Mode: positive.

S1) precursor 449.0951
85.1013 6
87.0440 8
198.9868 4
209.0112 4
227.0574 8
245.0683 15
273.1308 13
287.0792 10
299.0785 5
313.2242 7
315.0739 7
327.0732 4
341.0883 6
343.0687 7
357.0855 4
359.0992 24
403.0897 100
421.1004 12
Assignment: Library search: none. No formula scored well. Neutral losses: CO to 421.1004, CH2O2 to 403.0897. Small ions: 87.0440 C4H7O2+, 85.1013 C6H13+. Energy setting: 20.

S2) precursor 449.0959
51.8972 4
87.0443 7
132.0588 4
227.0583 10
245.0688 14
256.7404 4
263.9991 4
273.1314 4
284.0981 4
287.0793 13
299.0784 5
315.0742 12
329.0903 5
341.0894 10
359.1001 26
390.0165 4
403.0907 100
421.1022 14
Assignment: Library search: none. No formula scored well. Neutral losses: CO to 421.1022, CH2O2 to 403.0907. Small ions: 87.0443 C4H7O2+. Energy setting: 20.

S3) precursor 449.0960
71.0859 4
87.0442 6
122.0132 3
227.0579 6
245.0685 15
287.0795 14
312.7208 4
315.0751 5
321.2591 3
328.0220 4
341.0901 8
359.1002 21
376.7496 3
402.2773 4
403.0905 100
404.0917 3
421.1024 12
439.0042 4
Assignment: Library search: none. Ranked ion formulas (unconfirmed): C21H18N2NaO8+ (73% of fragment height). Neutral losses: CO to 421.1024, CH2O2 to 403.0905. Small ions: 87.0442 C4H7O2+. Energy setting: 20.

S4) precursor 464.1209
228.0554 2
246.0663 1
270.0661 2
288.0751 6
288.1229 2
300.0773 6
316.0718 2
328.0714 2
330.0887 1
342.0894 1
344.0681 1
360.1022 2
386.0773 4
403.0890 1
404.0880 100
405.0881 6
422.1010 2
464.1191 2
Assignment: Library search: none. No formula scored well. Energy setting: 20.

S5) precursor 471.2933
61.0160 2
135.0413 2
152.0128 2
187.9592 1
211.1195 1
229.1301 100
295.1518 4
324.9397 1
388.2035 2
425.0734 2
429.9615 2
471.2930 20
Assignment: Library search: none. No formula scored well. Energy setting: 20.

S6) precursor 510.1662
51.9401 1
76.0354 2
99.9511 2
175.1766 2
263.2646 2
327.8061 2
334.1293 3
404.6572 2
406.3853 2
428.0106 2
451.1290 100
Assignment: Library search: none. Ranked ion formulas (unconfirmed): C20H34NO10P2+ (49% of fragment height). Energy setting: 20.

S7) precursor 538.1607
100.0387 3 C4H6NO2+
114.0661 4 C4H8N3O+
164.8503 3
171.1727 3
181.8842 3
241.0734 4
299.0583 3 C13H15O6S+
301.0600 4
303.9850 2
321.1548 2
362.0915 5
399.8145 3
404.1029 27 C17H18N5O5S+ (C5H10O4 lost)
468.4563 3
520.1506 3 C22H26N5O8S+ (H2O lost)
527.2235 3
538.1607 100 C22H28N5O9S+ (precursor)
Assignment: Likely formula C22H27N5O9S ([M+H]+, ion C22H28N5O9S+). A better scan would help confirm this. Confidence 0.71. Energy setting: 20.
Possible structures for C22H27N5O9S [M+H]+ (probability): 0.10 CC(=O)NC(CSCc1cc2c(cc1C)nc1c(=O)[nH]c(=O)nc-1n2CC(O)C(O)C(O)CO)C(=O)O (in silico); 0.90 not listed

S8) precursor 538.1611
54.8951 1
59.0111 2
71.9685 1
86.1235 2
99.9836 1
153.0589 2 C5H13O3S+
164.1034 2 C5H14N3O3+
178.2276 8
240.1342 2 C11H18N3O3+
241.0721 6 C12H9N4O2+
299.0580 2
362.0922 5 C15H16N5O4S+ (C7H12O5 lost)
404.1024 37
432.2783 2
448.1295 2 C19H22N5O6S+ (C3H6O3 lost)
481.8162 2
536.3724 2
538.1604 100 C22H28N5O9S+ (precursor)
Assignment: Likely formula C22H27N5O9S ([M+H]+, ion C22H28N5O9S+). Confidence 0.72. Energy setting: 20.
Possible structures for C22H27N5O9S [M+H]+ (probability): 0.16 CC(=O)NC(CSCc1cc2c(cc1C)nc1c(=O)[nH]c(=O)nc-1n2CC(O)C(O)C(O)CO)C(=O)O (in silico); 0.03 CC(=O)NC(CSCc1cc2nc3c(=O)[nH]c(=O)nc-3n(CC(O)C(O)C(O)CO)c2cc1C)C(=O)O (in silico); 0.81 not listed

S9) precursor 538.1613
69.9454 4
137.9813 4
152.0593 4
155.8361 4
195.7743 4
239.7635 4
241.0716 5
244.7951 4
288.7491 4
362.0922 7 C15H16N5O4S+ (C7H12O5 lost)
404.1030 30 C17H18N5O5S+ (C5H10O4 lost)
409.1184 4 C17H21N4O6S+ (C5H7NO3 lost)
455.9537 4
481.7187 4
538.1605 100 C22H28N5O9S+ (precursor)
Assignment: Likely formula C22H27N5O9S ([M+H]+, ion C22H28N5O9S+). A better scan would help confirm this. Confidence 0.71. Energy setting: 20.
Possible structures for C22H27N5O9S [M+H]+ (probability): 0.10 CC(=O)NC(CSCc1cc2c(cc1C)nc1c(=O)[nH]c(=O)nc-1n2CC(O)C(O)C(O)CO)C(=O)O (in silico); 0.90 not listed

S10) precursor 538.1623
61.9934 2
65.0007 2
161.8985 2
223.2849 2
241.0725 5 C12H9N4O2+
296.7543 2
334.7097 3
356.8710 2
362.0928 6 C15H16N5O4S+ (C7H12O5 lost)
367.8881 2
404.1031 33 C17H18N5O5S+ (C5H10O4 lost)
428.1238 3 C16H22N5O7S+ (C6H6O2 lost)
441.8744 2
446.8713 2
520.1510 4 C22H26N5O8S+ (H2O lost)
538.1612 100 C22H28N5O9S+ (precursor)
Assignment: Likely formula C22H27N5O9S ([M+H]+, ion C22H28N5O9S+). Confidence 0.72. Energy setting: 20.
Possible structures for C22H27N5O9S [M+H]+ (probability): 0.16 CC(=O)NC(CSCc1cc2c(cc1C)nc1c(=O)[nH]c(=O)nc-1n2CC(O)C(O)C(O)CO)C(=O)O (in silico); 0.03 CC(=O)NC(CSCc1cc2nc3c(=O)[nH]c(=O)nc-3n(CC(O)C(O)C(O)CO)c2cc1C)C(=O)O (in silico); 0.81 not listed

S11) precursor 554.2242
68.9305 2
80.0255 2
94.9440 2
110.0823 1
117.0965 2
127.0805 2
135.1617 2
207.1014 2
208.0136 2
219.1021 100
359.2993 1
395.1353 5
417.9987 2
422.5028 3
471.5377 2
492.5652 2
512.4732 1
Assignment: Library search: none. Ranked ion formulas (unconfirmed): C26H36NO12+ (46% of fragment height). The first would be C26H32O12 as [M+NH4]+. Under C26H36NO12+: assigned ions: 395.1353 C19H23O9+, 219.1021 C13H15O3+. Energy setting: 20.

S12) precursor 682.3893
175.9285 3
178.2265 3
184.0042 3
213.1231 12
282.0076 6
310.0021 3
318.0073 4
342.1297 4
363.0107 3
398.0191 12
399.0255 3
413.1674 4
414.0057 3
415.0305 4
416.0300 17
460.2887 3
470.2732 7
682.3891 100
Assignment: The ion is C30H52N9O9+. A better scan would help confirm this. Energy setting: 20.

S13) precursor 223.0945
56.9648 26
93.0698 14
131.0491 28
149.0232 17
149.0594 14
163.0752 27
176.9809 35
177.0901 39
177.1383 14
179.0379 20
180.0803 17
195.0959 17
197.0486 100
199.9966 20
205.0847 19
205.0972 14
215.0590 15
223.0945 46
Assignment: Ion formula probably C10H16NaO4+. This spectrum alone may not be enough to confirm it. Energy setting: 25.

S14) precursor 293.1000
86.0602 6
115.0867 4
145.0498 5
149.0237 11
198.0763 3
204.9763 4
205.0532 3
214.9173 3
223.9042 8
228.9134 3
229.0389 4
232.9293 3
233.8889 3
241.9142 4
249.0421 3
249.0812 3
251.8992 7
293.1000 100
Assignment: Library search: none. No formula scored well. Small ions: 145.0498 C6H9O4+, 115.0867 C5H11N2O+, 86.0602 C4H8NO+. Energy setting: 25.

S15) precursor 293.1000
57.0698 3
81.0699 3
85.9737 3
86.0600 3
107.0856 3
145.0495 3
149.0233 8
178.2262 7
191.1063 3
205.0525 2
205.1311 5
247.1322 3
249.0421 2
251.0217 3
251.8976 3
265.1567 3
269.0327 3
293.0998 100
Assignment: Ion formula probably C13H18NaO6+. Energy setting: 25.

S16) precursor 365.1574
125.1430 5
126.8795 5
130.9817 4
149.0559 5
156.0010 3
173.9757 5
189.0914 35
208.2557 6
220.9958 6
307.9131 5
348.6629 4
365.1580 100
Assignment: The ion is C14H30KO8+. Another ion of the same compound would help confirm this. Energy setting: 25.

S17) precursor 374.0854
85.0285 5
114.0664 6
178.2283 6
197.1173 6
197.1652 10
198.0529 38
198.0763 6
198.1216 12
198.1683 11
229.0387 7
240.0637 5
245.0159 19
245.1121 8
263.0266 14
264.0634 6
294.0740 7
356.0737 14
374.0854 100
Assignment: The ion is C16H17NNaO8+. A better scan would help confirm this. Energy setting: 25.

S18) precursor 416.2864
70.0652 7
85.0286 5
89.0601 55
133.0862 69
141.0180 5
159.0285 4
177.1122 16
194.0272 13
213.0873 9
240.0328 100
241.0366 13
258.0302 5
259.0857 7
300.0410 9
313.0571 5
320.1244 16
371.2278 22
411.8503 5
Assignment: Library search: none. No formula scored well. Neutral losses: C2H7N to 371.2278. Small ions: 133.0862 C6H13O3+, 89.0601 C4H9O2+, 70.0652 C4H8N+. Possible markers: 133.0862 (polyethylene glycol unit), 89.0601 (polyethylene glycol unit). Energy setting: 25.

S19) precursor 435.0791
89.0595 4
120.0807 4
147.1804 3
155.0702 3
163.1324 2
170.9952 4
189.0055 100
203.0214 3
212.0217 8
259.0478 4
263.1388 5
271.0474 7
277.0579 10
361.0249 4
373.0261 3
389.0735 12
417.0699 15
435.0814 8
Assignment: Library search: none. No formula scored well. Neutral losses: H2O to 417.0699, CH2O2 to 389.0735. Energy setting: 25.

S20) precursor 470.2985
70.0652 6 C4H8N+
86.0966 2
157.1339 5 C8H17N2O+
169.1338 22 C9H17N2O+
185.1283 4
189.1238 5 C8H17N2O3+
197.1288 51 C10H17N2O2+
202.0602 2
226.9092 2
268.1663 2
282.1815 5 C14H24N3O3+ (C8H16N2O3 lost)
286.1766 100 C13H24N3O4+ (C9H16N2O2 lost)
294.1704 18 C16H24NO4+ (C6H16N4O2 lost)
297.2158 2
302.1502 22
302.3221 2
303.1591 2
446.4709 2
Assignment: Likely formula C22H39N5O6 ([M+H]+, ion C22H40N5O6+). Confidence 0.81. Energy setting: 25.
Possible structures for C22H39N5O6 [M+H]+ (probability): 0.06 CCC(C)C(NC(=O)C(C)N)C(=O)N1CCCC1C(=O)NC(C(=O)NC(C)C(=O)O)C(C)C (in silico); 0.04 CC(C)CC(NC(=O)C(C)N)C(=O)N1CCCC1C(=O)NC(C(=O)NC(C)C(=O)O)C(C)C (in silico); 0.90 not listed

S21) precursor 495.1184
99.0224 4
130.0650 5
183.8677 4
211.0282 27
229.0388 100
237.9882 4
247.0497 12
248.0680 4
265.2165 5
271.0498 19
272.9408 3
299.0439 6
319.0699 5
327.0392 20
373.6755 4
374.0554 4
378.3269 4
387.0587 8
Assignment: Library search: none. Ranked ion formulas (unconfirmed): C20H23N4O9S+ (73% of fragment height). Small ions: 130.0650 C9H8N+. Energy setting: 25.

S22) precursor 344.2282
56.9648 18
68.0495 6
79.0543 10 C6H7+
84.9597 7
85.0283 12 C4H5O2+
88.0391 6
89.0599 100 C4H9O2+
91.0542 6 C7H7+
93.0699 8 C7H9+
95.0855 8 C7H11+
105.0701 7 C8H9+
116.9663 7
130.0650 6
144.0654 6
163.0387 7
190.9340 6
213.9979 6
232.9922 6
Assignment: Tentatively heptaethylene glycol, OCCOCCOCCOCCOCCOCCOCCO (C14H30O8, [M+NH4]+). Confidence 0.62. Energy setting: 60.
Possible structures for C14H30O8 [M+NH4]+ (probability): 0.62 heptaethylene glycol, OCCOCCOCCOCCOCCOCCOCCO; 0.10 2-(1,2,12-trihydroperoxydodecan-2-yloxy)ethanol, OCCOC(CCCCCCCCCCOO)(COO)OO; 0.07 2-(1,1,12-trihydroperoxydodecoxy)ethanol, OCCOC(CCCCCCCCCCCOO)(OO)OO; 0.21 not listed

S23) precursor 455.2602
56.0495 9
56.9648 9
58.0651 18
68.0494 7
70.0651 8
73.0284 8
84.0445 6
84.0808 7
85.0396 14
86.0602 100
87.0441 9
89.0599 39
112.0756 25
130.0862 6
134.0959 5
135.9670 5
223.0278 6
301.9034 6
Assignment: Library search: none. Ranked ion formulas (unconfirmed): C19H39N2O10+ (79% of fragment height). Small ions: 130.0862 C6H12NO2+, 112.0756 C6H10NO+, 89.0599 C4H9O2+, 87.0441 C4H7O2+, 86.0602 C4H8NO+, 85.0396 C3H5N2O+, 84.0808 C5H10N+, 84.0445 C4H6NO+, 73.0284 C3H5O2+, 70.0651 C4H8N+, 68.0494 C4H6N+, 58.0651 C3H8N+, 56.0495 C3H6N+. Possible markers: 89.0599 (polyethylene glycol unit). Energy setting: 60.

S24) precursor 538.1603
69.0336 2
116.0494 3
130.0649 2
143.0604 4
144.0682 4
145.0763 2
169.0637 4
170.0713 100
171.0789 4
178.2241 2
196.0869 3
198.0665 1
202.0446 2
227.8496 1
241.0722 11 C12H9N4O2+
242.0797 12
273.0448 2
370.7461 1
Assignment: Ion formula probably C22H28N5O9S+. A better scan would help confirm this. Confidence 0.75. Energy setting: 80.

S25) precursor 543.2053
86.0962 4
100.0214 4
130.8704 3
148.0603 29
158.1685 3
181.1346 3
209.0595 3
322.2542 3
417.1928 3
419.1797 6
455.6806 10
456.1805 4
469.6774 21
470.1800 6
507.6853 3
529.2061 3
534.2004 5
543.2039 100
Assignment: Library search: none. No formula scored well. Small ions: 86.0962 C5H12N+. Energy setting: 15.

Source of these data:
Species named by the depositors: Homo sapiens
Study: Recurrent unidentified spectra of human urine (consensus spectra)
